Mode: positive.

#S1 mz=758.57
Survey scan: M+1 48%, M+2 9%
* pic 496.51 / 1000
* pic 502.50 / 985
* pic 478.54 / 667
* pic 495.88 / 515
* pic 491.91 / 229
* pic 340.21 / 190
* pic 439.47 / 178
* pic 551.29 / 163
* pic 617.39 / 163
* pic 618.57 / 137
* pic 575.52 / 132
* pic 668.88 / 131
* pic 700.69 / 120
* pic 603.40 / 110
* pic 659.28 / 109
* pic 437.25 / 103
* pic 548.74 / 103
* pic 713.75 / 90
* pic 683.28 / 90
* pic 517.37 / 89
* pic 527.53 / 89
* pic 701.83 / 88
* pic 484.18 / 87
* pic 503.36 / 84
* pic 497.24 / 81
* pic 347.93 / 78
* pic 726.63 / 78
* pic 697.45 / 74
Tentative composition C42H81NO8P+. The call may need more than this one scan. Estimated probability 0.76. tR 2377 s. Energy setting: 35.

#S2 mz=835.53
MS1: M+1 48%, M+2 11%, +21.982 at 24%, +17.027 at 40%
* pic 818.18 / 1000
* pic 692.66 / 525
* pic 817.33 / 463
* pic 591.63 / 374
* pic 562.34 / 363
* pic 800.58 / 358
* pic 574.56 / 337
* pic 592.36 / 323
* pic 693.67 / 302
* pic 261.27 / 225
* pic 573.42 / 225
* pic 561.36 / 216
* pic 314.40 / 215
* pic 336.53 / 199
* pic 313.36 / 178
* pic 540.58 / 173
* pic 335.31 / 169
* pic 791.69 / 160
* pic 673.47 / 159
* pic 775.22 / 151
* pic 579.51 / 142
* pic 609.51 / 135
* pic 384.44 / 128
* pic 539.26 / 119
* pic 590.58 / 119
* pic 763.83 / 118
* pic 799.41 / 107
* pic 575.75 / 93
Tentative composition C43H80O13P+. The call may need more than this one scan. tR 2376 s. Energy setting: 35.

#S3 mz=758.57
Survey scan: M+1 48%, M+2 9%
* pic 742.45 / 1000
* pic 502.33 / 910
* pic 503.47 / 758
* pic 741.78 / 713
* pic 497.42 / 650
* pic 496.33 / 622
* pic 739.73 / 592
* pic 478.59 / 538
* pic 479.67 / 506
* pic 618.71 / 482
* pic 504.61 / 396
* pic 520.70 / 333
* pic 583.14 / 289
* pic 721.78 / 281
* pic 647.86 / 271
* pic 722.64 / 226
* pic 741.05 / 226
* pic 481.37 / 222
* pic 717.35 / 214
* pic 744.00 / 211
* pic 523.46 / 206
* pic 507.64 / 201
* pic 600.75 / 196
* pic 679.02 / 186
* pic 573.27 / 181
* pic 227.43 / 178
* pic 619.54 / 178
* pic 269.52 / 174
Tentative composition C42H81NO8P+. The call may need more than this one scan. tR 2376 s. Energy setting: 35.

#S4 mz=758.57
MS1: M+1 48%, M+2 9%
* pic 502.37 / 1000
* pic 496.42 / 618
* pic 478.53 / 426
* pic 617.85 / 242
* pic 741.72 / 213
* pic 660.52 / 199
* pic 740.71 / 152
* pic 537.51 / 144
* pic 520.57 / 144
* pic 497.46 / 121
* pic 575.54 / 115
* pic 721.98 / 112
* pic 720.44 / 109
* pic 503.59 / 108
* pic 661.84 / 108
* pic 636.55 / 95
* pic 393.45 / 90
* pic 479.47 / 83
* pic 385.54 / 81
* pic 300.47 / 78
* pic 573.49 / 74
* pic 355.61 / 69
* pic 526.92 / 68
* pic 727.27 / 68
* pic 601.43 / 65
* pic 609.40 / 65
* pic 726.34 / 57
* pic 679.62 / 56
Tentative composition C42H81NO8P+. The call may need more than this one scan. tR 2375 s. Energy setting: 35.

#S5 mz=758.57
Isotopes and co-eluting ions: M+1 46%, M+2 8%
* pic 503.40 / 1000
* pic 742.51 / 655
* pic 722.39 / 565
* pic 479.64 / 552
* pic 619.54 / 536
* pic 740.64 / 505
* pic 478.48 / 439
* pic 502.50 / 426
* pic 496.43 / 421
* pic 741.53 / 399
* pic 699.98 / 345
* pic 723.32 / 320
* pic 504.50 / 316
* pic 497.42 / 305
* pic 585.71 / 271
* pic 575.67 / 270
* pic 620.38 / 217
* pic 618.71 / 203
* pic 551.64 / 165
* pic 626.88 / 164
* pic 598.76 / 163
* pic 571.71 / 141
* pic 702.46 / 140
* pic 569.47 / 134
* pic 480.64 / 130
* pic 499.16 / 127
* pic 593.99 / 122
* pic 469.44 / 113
Tentative composition C42H81NO8P+. The call may need more than this one scan. tR 2374 s. Energy setting: 35.

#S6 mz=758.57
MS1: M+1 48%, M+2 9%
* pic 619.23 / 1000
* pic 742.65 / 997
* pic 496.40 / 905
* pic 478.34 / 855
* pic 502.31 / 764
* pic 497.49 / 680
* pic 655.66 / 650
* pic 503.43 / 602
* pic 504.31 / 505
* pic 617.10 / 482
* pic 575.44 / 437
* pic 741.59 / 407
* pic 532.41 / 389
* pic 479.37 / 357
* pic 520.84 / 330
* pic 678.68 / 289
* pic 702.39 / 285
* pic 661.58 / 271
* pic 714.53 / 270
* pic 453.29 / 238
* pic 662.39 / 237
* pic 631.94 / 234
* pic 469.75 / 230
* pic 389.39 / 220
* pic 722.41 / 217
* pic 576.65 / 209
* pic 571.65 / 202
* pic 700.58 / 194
Tentative composition C42H81NO8P+. The call may need more than this one scan. tR 2377 s. Energy setting: 35.

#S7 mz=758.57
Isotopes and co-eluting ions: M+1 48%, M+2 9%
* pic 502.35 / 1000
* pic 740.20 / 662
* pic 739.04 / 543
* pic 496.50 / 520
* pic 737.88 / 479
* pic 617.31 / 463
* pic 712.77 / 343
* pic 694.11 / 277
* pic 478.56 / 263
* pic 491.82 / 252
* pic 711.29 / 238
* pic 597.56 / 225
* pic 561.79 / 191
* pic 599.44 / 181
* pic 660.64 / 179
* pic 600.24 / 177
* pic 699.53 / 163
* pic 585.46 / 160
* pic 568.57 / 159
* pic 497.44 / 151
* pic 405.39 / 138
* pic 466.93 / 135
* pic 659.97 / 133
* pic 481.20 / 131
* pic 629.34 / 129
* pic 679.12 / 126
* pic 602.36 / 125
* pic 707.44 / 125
Tentative composition C42H81NO8P+. The call may need more than this one scan. tR 2377 s. Energy setting: 35.

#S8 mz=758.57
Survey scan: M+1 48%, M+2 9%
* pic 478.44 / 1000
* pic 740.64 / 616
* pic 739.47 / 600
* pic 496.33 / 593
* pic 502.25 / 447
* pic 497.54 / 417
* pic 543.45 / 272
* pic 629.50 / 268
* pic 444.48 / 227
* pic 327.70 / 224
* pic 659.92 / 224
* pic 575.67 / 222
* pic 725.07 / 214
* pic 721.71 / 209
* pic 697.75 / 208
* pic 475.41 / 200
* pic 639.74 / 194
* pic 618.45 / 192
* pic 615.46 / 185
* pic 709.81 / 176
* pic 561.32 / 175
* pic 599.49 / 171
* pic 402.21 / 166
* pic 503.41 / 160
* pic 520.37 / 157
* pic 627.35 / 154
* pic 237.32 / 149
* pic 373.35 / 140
Tentative composition C42H81NO8P+. The call may need more than this one scan. tR 2375 s. Energy setting: 35.

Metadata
Listed for the study as a whole: Medicago truncatula, blank sample
Mass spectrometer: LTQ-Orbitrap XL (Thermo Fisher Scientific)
Run details: tissue: shoot; cultivar: Jemalong A17; treatment: 18O-labeled; organism: Medicago truncatula
Data set: Medicago truncatula shoot metabolite analysis using stable isotopes
Accession: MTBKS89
